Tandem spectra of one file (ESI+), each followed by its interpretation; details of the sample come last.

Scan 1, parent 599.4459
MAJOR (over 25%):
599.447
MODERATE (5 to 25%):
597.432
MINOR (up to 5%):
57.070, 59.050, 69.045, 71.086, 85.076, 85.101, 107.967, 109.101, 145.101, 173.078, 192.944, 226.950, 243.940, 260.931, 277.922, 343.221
Low-mass fragments fit 109.101 C8H13+, 71.086 C5H11+, 59.050 C3H7O+, 57.070 C4H9+. It comes off at 19.3 min.

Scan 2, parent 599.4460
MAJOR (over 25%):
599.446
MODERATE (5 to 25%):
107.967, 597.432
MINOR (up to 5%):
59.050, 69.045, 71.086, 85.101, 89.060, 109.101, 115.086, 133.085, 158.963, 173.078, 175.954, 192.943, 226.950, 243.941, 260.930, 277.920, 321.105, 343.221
Low-mass fragments fit 109.101 C8H13+, 89.060 C4H9O2+, 85.101 C6H13+, 71.086 C5H11+, 69.045 C3H5N2+, 59.050 C3H7O+. It comes off at 19.5 min.

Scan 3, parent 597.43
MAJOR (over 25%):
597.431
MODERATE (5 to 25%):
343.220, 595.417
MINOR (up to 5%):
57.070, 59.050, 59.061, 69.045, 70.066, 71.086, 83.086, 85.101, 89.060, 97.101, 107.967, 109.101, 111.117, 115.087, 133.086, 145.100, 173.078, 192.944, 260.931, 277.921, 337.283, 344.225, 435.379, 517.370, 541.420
Low-mass fragments fit 115.087 C5H11N2O+, 111.117 C8H15+, 109.101 C8H13+, 97.101 C7H13+, 89.060 C4H9O2+, 85.101 C6H13+, 83.086 C6H11+, 71.086 C5H11+, 70.066 C4H8N+, 69.045 C3H5N2+, 59.061 C2H7N2+, 59.050 C3H7O+, 57.070 C4H9+. It comes off at 19.3 min.

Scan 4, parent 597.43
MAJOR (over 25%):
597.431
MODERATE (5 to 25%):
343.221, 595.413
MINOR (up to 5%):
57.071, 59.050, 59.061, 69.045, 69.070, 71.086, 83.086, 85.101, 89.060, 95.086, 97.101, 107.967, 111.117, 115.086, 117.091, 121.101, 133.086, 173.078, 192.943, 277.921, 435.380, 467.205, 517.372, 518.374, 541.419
Low-mass fragments fit 115.086 C5H11N2O+, 111.117 C8H15+, 97.101 C7H13+, 95.086 C7H11+, 89.060 C4H9O2+, 85.101 C6H13+, 83.086 C6H11+, 71.086 C5H11+, 69.070 C5H9+, 69.045 C3H5N2+, 59.061 C2H7N2+, 59.050 C3H7O+, 57.071 C4H9+. It comes off at 19.4 min.

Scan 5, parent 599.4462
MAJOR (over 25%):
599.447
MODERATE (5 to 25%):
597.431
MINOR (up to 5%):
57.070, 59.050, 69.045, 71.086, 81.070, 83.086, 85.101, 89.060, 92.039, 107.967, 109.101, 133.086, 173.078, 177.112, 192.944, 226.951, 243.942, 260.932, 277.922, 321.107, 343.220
Low-mass fragments fit 109.101 C8H13+, 89.060 C4H9O2+, 85.101 C6H13+, 83.086 C6H11+, 71.086 C5H11+, 69.045 C3H5N2+, 59.050 C3H7O+, 57.070 C4H9+. It comes off at 19.6 min.

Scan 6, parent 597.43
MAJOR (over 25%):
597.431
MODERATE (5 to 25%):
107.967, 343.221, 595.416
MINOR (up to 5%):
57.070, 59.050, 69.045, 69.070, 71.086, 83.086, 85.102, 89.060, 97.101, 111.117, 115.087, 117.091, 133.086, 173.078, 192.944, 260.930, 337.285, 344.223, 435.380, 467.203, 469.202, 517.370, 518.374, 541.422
Low-mass fragments fit 115.087 C5H11N2O+, 111.117 C8H15+, 97.101 C7H13+, 89.060 C4H9O2+, 85.102 C6H13+, 83.086 C6H11+, 71.086 C5H11+, 69.070 C5H9+, 69.045 C3H5N2+, 59.050 C3H7O+, 57.070 C4H9+. It comes off at 19.6 min.

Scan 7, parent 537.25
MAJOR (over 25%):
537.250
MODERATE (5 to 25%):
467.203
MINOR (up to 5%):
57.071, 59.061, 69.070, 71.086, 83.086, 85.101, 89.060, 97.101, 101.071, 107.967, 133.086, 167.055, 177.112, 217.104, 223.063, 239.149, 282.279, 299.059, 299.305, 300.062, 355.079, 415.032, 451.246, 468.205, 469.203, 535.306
Low-mass fragments fit 101.071 C4H9N2O+, 97.101 C7H13+, 89.060 C4H9O2+, 85.101 C6H13+, 83.086 C6H11+, 71.086 C5H11+, 69.070 C5H9+, 59.061 C2H7N2+, 57.071 C4H9+. It comes off at 19.4 min.

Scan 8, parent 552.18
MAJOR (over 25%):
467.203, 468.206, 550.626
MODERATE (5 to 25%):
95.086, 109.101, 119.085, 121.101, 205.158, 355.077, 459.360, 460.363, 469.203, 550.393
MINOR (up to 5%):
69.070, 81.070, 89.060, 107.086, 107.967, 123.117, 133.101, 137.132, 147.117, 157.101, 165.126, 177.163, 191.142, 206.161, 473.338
Low-mass fragments fit 121.101 C9H13+, 119.085 C9H11+, 109.101 C8H13+, 95.086 C7H11+. It comes off at 19.7 min.

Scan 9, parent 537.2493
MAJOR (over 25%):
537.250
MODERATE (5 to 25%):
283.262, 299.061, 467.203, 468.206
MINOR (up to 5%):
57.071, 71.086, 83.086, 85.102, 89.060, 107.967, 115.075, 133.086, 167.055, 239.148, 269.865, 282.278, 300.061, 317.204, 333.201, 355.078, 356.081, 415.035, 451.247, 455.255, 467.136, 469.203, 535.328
Low-mass fragments fit 89.060 C4H9O2+, 85.102 C6H13+, 71.086 C5H11+. It comes off at 19.7 min.

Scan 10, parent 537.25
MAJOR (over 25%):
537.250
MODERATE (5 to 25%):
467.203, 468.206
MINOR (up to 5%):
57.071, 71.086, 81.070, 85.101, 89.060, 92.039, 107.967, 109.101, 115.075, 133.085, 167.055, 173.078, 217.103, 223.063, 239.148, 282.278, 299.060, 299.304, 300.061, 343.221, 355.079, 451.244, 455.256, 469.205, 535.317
Low-mass fragments fit 89.060 C4H9O2+, 85.101 C6H13+, 71.086 C5H11+, 57.071 C4H9+. It comes off at 19.6 min.

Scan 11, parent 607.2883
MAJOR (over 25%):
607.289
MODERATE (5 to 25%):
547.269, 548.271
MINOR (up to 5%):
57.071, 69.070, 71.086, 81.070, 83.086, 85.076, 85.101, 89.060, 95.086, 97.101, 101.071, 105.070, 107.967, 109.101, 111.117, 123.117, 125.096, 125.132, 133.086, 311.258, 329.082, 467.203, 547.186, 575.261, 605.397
Low-mass fragments fit 125.132 C9H17+, 123.117 C9H15+, 111.117 C8H15+, 109.101 C8H13+, 101.071 C4H9N2O+, 97.101 C7H13+, 95.086 C7H11+, 89.060 C4H9O2+, 85.101 C6H13+, 83.086 C6H11+, 81.070 C6H9+, 71.086 C5H11+, 69.070 C5H9+, 57.071 C4H9+. It comes off at 19.3 min.

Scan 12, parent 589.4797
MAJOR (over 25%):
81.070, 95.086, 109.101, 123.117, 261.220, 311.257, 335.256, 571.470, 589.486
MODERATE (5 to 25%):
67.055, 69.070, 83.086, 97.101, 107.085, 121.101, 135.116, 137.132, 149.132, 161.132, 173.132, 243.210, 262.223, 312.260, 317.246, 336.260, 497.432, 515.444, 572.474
Low-mass fragments fit 123.117 C9H15+, 121.101 C9H13+, 109.101 C8H13+, 107.085 C8H11+, 97.101 C7H13+, 95.086 C7H11+, 83.086 C6H11+, 81.070 C6H9+, 69.070 C5H9+, 67.055 C5H7+. It comes off at 19.6 min.

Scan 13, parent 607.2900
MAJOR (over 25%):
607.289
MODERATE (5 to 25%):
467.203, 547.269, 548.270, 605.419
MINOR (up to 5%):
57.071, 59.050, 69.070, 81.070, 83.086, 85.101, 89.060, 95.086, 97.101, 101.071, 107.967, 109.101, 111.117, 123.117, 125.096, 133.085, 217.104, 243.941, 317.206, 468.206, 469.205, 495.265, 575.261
Low-mass fragments fit 111.117 C8H15+, 109.101 C8H13+, 101.071 C4H9N2O+, 97.101 C7H13+, 89.060 C4H9O2+, 85.101 C6H13+, 83.086 C6H11+, 81.070 C6H9+, 59.050 C3H7O+. It comes off at 19.7 min.

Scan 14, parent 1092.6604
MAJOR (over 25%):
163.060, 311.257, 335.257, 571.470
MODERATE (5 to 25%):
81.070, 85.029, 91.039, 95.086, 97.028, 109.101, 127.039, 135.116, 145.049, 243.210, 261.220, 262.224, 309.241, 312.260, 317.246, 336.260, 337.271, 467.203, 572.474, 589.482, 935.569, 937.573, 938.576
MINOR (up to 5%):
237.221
Low-mass fragments fit 109.101 C8H13+, 97.028 C5H5O2+, 95.086 C7H11+, 91.039 C3H7O3+, 85.029 C4H5O2+, 81.070 C6H9+. It comes off at 19.5 min.

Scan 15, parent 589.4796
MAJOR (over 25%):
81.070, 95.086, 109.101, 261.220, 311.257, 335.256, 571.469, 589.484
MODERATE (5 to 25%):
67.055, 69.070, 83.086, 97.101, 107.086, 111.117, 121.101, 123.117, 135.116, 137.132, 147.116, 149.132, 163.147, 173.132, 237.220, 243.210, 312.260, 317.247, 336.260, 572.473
Low-mass fragments fit 135.116 C10H15+, 123.117 C9H15+, 121.101 C9H13+, 111.117 C8H15+, 109.101 C8H13+, 107.086 C8H11+, 97.101 C7H13+, 95.086 C7H11+, 83.086 C6H11+, 81.070 C6H9+, 69.070 C5H9+, 67.055 C5H7+. It comes off at 19.5 min.

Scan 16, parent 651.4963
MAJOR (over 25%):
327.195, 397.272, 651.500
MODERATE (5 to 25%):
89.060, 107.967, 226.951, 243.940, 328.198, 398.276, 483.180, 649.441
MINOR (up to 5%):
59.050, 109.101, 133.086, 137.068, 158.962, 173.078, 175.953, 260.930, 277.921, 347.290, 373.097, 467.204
Low-mass fragments fit 89.060 C4H9O2+. It comes off at 19.5 min.

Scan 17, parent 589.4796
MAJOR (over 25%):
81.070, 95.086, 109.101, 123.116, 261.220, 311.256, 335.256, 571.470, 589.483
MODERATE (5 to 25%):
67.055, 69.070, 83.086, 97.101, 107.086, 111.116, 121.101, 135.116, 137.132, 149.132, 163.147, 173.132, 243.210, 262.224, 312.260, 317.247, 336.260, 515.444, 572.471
Low-mass fragments fit 121.101 C9H13+, 109.101 C8H13+, 107.086 C8H11+, 97.101 C7H13+, 95.086 C7H11+, 83.086 C6H11+, 81.070 C6H9+, 69.070 C5H9+, 67.055 C5H7+. It comes off at 19.4 min.

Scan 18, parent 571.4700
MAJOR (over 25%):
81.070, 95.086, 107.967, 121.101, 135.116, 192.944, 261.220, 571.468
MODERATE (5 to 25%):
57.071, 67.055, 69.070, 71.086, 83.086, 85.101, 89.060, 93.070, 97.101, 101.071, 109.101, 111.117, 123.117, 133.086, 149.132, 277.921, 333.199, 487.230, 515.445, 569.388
Low-mass fragments fit 149.132 C11H17+, 123.117 C9H15+, 121.101 C9H13+, 111.117 C8H15+, 109.101 C8H13+, 101.071 C4H9N2O+, 97.101 C7H13+, 95.086 C7H11+, 93.070 C7H9+, 89.060 C4H9O2+, 85.101 C6H13+, 83.086 C6H11+, 81.070 C6H9+, 71.086 C5H11+, 69.070 C5H9+, 67.055 C5H7+, 57.071 C4H9+. It comes off at 19.4 min.

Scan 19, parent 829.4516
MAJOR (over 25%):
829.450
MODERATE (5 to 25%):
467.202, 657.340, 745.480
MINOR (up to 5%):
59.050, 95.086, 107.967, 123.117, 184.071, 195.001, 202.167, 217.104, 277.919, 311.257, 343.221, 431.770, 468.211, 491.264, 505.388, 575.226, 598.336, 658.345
Low-mass fragments fit 123.117 C9H15+, 95.086 C7H11+, 59.050 C3H7O+. It comes off at 19.6 min.

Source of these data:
Sample origin: Nostoc punctiforme
Mass spectrometer: Q Exactive
Preparation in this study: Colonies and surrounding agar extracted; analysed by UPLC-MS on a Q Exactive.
Study design: Nostoc punctiforme wild type and a pks2 knockout mutant were grown on nitrogen-replete (BG11) and nitrogen-free (BG110) agar. Colonies and surrounding agar were extracted to compare metabolite profiles between mutant and wild type.
This injection: strain: ATCC 29133 (PCC 73102); extract: agar surrounding colonies; genotype: pks2 knockout
Data set: Nostoc punctiforme ATCC 29133
Repository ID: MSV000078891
